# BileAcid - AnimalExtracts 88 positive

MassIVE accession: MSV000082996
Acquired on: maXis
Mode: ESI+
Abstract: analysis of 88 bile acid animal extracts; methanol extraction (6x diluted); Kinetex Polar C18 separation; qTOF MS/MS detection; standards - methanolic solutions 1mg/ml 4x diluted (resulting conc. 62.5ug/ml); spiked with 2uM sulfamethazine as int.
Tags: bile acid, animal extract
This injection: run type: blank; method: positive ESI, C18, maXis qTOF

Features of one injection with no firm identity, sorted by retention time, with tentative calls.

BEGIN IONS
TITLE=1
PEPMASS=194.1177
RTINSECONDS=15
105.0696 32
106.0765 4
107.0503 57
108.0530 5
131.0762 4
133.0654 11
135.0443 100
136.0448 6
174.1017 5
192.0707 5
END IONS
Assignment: Neutral losses: C3H9N to 135.0443. Composition C11H16NO2+; not identified further. This scan alone may not settle the call. (p = 0.97)

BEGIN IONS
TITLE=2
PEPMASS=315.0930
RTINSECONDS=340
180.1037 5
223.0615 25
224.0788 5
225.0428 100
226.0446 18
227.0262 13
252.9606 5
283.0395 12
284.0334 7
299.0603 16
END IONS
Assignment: Reads as siloxane background ion. (p = 0.95)

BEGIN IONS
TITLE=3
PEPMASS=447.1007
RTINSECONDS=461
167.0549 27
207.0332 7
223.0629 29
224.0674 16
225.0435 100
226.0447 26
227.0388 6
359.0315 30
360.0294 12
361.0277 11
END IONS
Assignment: Reads as siloxane background ion. (p = 0.95)

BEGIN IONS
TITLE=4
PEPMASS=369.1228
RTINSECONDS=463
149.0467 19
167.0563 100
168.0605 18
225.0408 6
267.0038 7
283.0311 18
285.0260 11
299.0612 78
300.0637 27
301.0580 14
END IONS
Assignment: Reads as siloxane background ion. (p = 0.95)

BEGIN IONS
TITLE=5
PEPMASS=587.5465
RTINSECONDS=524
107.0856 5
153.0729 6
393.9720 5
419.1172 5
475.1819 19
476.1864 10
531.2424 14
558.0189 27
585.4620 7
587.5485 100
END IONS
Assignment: Composition C36H72N2NaO2+; not identified further. Another ion of the same compound would help confirm this.

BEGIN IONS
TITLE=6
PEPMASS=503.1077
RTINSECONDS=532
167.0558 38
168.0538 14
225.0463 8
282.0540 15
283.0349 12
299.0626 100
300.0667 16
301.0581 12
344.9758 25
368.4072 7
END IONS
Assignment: Reads as siloxane background ion. (p = 0.95)

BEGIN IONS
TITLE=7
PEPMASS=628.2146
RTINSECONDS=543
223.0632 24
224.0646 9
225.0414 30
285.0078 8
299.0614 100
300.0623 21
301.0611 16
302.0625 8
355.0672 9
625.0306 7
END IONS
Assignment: Reads as siloxane background ion. (p = 0.95)

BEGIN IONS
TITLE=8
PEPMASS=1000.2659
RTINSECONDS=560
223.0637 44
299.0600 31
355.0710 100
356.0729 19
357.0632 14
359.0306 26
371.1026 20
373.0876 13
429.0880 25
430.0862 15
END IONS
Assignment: Reads as siloxane background ion. (p = 0.95)

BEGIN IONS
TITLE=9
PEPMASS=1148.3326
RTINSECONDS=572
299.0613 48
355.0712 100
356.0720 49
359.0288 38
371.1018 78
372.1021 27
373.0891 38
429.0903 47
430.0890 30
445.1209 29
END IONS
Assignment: Reads as siloxane background ion. (p = 0.95)

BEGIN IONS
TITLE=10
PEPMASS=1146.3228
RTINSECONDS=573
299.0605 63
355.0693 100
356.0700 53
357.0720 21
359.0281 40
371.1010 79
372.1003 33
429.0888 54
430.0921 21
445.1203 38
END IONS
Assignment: Reads as siloxane background ion. (p = 0.95)

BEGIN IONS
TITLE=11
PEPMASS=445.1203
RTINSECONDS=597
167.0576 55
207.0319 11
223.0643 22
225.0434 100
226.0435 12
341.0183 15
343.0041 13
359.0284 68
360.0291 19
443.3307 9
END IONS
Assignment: Reads as siloxane background ion. (p = 0.95)

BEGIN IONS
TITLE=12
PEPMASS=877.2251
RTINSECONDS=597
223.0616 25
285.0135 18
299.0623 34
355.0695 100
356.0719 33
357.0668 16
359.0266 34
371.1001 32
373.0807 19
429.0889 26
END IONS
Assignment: Reads as siloxane background ion. (p = 0.95)

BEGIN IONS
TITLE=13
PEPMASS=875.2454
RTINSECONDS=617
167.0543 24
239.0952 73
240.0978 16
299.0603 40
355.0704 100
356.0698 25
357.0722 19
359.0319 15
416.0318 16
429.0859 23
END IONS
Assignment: Reads as siloxane background ion. (p = 0.95)

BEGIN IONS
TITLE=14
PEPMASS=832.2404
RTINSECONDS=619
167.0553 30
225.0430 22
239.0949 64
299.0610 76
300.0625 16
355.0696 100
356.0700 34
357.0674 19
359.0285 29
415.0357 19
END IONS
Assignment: Reads as siloxane background ion. (p = 0.95)

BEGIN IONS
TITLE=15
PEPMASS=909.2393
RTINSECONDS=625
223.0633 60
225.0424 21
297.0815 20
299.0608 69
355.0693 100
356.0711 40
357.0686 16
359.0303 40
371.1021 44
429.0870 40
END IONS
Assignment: Reads as siloxane background ion. (p = 0.95)

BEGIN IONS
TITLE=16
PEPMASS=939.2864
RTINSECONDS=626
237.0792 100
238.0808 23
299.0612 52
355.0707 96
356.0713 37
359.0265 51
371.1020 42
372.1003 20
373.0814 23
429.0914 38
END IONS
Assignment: Reads as siloxane background ion. (p = 0.95)

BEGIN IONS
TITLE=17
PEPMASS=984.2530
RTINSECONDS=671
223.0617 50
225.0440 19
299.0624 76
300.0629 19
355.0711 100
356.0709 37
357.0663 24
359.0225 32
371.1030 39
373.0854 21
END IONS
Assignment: Reads as siloxane background ion. (p = 0.95)

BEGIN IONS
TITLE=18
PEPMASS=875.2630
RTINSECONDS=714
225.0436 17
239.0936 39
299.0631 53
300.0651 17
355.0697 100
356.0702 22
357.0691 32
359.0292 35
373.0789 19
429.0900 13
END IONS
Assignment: Reads as siloxane background ion. (p = 0.95)

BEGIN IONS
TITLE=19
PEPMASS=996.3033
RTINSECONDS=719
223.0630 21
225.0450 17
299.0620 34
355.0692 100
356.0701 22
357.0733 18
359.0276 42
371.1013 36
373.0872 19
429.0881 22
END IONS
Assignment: Reads as siloxane background ion. (p = 0.95)

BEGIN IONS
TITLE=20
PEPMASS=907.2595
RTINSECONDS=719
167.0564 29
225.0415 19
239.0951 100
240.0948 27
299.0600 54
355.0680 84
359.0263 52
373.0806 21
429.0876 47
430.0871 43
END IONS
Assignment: Reads as siloxane background ion. (p = 0.95)

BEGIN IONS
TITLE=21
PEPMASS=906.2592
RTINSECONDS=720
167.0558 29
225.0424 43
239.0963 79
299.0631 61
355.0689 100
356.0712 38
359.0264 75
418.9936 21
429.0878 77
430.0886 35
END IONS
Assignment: Reads as siloxane background ion. (p = 0.95)
